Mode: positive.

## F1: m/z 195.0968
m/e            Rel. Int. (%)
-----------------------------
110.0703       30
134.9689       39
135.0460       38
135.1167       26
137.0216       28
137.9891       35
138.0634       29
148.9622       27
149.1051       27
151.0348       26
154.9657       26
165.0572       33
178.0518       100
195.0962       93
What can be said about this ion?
Small ions: 135.1167 C10H15+, 110.0703 C5H8N3+. Commonly read as 110.0703 (histidine immonium), though other structures fit. tR 3.0 min.

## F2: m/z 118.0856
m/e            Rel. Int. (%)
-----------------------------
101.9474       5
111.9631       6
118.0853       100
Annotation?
Tentative composition C5H12NO2+. This scan alone may not settle the call. tR 3.0 min.

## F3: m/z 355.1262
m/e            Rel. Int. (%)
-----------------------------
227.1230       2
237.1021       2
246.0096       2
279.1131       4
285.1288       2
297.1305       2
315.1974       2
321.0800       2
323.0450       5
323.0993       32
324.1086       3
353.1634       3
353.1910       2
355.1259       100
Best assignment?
Tentative composition C17H20N2NaO5+. Confidence 0.60. tR 3.2 min.
Peaks: 237.1021 C15H13N2O+; 323.0993 C16H16N2NaO4+ (CH4O lost); 355.1259 precursor

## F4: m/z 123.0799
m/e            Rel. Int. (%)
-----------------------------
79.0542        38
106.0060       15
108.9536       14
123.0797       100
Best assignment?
Tentative composition C8H11O+. Confidence 0.72. tR 3.2 min.
Peaks: 79.0542 C6H7+ (C2H4O lost); 123.0797 precursor

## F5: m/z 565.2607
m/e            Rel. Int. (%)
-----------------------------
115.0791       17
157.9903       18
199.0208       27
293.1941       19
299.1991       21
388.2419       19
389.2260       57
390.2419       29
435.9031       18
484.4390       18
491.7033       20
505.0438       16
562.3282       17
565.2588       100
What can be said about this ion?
Tentative composition C27H42NaO11+. tR 3.5 min.

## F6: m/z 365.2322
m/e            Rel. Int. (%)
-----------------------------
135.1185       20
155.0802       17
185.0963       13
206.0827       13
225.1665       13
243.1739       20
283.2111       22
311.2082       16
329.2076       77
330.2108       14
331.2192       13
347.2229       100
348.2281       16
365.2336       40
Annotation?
Tentative composition C21H33O5+. tR 3.6 min.

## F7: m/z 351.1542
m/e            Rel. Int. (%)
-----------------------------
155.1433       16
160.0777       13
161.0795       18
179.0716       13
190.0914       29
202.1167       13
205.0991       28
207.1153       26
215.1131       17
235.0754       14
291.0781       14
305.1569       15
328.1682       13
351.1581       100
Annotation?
Not annotated. tR 2.9 min.

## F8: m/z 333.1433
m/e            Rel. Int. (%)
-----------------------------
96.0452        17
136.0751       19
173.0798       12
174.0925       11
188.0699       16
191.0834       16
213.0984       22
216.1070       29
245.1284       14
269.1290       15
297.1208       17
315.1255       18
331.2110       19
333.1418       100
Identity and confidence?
Composition C17H21N2O5+; not identified further. This scan alone may not settle the call. tR 3.1 min.

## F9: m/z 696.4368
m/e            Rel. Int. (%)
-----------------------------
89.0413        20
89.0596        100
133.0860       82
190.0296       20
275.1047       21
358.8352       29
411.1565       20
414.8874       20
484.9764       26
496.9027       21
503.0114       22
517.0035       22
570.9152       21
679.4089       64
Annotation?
Likely HO-PEG15-OH, OCCOCCOCCOCCOCCOCCOCCOCCOCCOCCOCCOCCOCCOCCOCCO (C30H62O16, [M+NH4]+). tR 2.9 min.

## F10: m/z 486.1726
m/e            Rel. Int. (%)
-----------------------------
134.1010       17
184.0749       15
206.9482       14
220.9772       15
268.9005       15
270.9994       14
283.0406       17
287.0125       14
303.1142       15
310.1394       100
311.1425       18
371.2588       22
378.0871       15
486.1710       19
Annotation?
Composition C23H29NNaO9+; not identified further. This ion alone may not settle the call. tR 3.6 min.

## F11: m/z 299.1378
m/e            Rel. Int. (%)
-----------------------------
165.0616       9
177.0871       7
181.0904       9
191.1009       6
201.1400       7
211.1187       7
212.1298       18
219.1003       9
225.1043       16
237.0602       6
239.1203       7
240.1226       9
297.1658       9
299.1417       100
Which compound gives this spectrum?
No annotation. tR 3.6 min.

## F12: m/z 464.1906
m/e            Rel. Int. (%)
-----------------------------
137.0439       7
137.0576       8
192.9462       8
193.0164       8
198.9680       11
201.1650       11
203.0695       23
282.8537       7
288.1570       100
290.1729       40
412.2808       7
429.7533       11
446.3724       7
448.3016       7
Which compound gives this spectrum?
Tentative composition C23H30NO9+. Confidence 0.83. tR 3.5 min.
Chance of each structure for C23H29NO9 [M+H]+: CN1CCC23c4c5ccc(O)c4OC2C(OC2OC(C(=O)O)C(O)C(O)C2O)CCC3C1C5 20%; other 80%
Peaks: 137.0439 C4H9O5+; 203.0695 C12H11O3+; 288.1570 C17H22NO3+; 290.1729 C17H24NO3+

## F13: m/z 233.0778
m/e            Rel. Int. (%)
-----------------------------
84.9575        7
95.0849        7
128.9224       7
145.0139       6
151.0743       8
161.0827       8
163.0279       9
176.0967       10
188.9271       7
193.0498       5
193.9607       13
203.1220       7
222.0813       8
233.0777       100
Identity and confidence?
Tentative composition C11H14NaO4+. This ion alone may not settle the call. tR 3.1 min.

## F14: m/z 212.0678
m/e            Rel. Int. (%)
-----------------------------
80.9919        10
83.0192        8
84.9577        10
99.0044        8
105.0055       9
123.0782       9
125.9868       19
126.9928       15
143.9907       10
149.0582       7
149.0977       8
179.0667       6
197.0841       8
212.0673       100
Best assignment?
Composition C11H11NNaO2+; not identified further. This ion alone may not settle the call. tR 3.4 min.

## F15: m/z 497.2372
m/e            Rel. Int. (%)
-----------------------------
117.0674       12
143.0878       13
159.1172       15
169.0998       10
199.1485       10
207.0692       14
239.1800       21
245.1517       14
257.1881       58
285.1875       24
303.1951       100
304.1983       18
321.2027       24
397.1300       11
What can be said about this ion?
Likely formula C25H36O10 ([M+H]+, ion C25H37O10+). This scan alone may not settle the call. Confidence 0.82. tR 3.3 min.
Chance of each structure for C25H36O10 [M+H]+: Atractyligenin 2-glucuronide, C=C1C2CCC3C4(C)CC(OC5OC(C(=O)O)C(O)C(O)C5O)CC(C(=O)O)C4CCC3(C2)C1O 10%; other 90%
Peaks: 169.0998 C13H13+; 245.1517 C16H21O2+; 257.1881 C18H25O+; 303.1951 C19H27O3+

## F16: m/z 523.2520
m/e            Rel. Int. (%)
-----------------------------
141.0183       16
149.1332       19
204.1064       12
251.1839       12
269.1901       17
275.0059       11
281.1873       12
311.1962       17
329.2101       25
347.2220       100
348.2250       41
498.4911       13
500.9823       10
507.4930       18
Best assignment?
Small ions: 141.0183 C6H5O4+. tR 3.6 min.

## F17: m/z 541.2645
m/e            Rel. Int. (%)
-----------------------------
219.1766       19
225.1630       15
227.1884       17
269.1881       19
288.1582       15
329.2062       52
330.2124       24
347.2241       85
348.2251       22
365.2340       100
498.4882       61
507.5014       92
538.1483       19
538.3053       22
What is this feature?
Tentative composition C27H41O11+. This scan alone may not settle the call. Much of the strong signal is not assigned to this ion. tR 3.6 min.

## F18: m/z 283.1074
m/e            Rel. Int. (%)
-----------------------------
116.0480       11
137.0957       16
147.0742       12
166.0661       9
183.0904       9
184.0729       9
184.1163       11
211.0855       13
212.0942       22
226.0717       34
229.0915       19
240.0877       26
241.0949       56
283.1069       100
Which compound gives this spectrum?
Likely formula C16H14N2O3 ([M+H]+, ion C16H15N2O3+). tR 3.3 min.

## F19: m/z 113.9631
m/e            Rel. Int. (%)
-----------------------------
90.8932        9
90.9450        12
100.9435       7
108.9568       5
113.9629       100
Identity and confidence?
Likely inorganic or metal-containing ion. Confidence 0.65. tR 2.9 min.

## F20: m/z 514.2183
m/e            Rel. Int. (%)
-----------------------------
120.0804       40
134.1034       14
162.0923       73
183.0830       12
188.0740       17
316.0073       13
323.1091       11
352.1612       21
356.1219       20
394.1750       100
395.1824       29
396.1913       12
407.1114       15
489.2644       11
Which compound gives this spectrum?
Likely formula C26H31N3O8 ([M+H]+, ion C26H32N3O8+). This scan alone may not settle the call. Confidence 0.77. tR 3.4 min.
Chance of each structure for C26H31N3O8 [M+H]+: O=C(O)C(Cc1c[nH]c2ccccc12)NC(=O)C(Cc1ccccc1)NC1OC(CO)C(O)C(O)C1O (in silico) 12%; other 88%
Peaks: 120.0804 C8H10N+; 323.1091 C14H17N3O6+•; 352.1612 C17H24N2O6+•; 356.1219 C18H18N3O5+; 394.1750 C22H24N3O4+; 407.1114 C23H19O7+

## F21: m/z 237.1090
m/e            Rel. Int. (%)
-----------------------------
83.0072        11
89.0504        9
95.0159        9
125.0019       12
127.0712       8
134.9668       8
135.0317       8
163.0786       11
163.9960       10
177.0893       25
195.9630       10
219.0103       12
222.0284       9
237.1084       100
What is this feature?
Tentative composition C11H18NaO4+. This scan alone may not settle the call. tR 3.5 min.

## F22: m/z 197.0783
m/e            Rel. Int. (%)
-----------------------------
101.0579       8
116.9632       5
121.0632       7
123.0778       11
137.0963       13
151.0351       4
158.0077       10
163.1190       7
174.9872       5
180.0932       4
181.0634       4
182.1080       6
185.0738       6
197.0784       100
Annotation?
Composition C8H14NaO4+; not identified further. This ion alone may not settle the call. tR 3.1 min.

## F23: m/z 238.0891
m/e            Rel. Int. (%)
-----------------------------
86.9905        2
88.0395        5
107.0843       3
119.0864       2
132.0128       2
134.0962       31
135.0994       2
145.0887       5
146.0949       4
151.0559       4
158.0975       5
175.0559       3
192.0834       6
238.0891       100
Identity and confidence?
Tentative composition C12H16NO2S+. This scan alone may not settle the call. Confidence 0.81. tR 2.9 min.
Chance of each structure for C12H15NO2S [M+H]+: 2-(4-ethylphenyl)-1,3-thiazolidine-4-carboxylic acid, CCc1ccc(C2NC(C(=O)O)CS2)cc1 18%; 2-(3,4-dimethylphenyl)-1,3-thiazolidine-4-carboxylic acid, Cc1ccc(C2NC(C(=O)O)CS2)cc1C 3%; other 79%
Peaks: 86.9905 C3H3OS+; 88.0395 C3H6NO2+; 107.0843 C8H11+; 134.0962 C9H12N+; 145.0887 C10H11N+•; 146.0949 C10H12N+ (C2H4O2S lost); 175.0559 C11H11S+ (CH5NO2 lost); 192.0834 C11H14NS+ (CH2O2 lost); 238.0891 precursor

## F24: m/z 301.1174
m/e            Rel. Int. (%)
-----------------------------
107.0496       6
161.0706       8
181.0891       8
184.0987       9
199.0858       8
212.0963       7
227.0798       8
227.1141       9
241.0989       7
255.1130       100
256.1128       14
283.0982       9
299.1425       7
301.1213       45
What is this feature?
Likely formula C16H16N2O4 ([M+H]+, ion C16H17N2O4+). tR 3.2 min.

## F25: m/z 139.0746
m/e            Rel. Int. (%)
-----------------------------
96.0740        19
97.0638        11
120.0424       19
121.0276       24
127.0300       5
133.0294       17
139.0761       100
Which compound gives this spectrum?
Tentative composition C8H11O2+. This scan alone may not settle the call. tR 3.6 min.

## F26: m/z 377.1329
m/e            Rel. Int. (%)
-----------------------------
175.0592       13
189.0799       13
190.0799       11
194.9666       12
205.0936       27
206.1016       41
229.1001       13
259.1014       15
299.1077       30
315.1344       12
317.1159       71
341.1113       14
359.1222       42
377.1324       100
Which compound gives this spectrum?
Losses from the precursor: H2O to 359.1222, 2 H2O to 341.1113. tR 3.5 min.

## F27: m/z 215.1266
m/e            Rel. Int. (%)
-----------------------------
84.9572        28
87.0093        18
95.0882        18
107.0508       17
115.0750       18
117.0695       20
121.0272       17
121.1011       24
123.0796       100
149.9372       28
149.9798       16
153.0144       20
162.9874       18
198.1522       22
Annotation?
Tentative composition C11H19O4+. This scan alone may not settle the call. Much of the strong signal is not assigned to this ion. tR 3.5 min.

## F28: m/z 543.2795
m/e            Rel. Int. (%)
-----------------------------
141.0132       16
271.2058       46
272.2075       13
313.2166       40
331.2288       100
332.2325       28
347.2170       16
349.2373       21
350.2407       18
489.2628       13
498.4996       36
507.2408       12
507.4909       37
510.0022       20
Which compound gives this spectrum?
Composition C27H43O11+; not identified further. tR 3.5 min.

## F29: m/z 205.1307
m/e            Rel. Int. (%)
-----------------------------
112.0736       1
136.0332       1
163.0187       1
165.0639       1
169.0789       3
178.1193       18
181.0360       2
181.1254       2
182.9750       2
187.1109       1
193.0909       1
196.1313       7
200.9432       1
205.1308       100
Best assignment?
Composition C10H18N2NaO+; not identified further. This scan alone may not settle the call. Confidence 0.92. tR 3.0 min.
Peaks: 112.0736 C4H11NNaO+ (C6H7N lost); 178.1193 C9H17NNaO+ (HCN lost); 205.1308 precursor

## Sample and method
Sample origin: Homo sapiens
Mass spectrometer: maXis 4G
Preparation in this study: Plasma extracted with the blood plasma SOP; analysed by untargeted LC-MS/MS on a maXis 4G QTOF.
Clinical group: liver cirrhosis
Material: blood plasma
Study: Nobel twin study blood plasma
Accession: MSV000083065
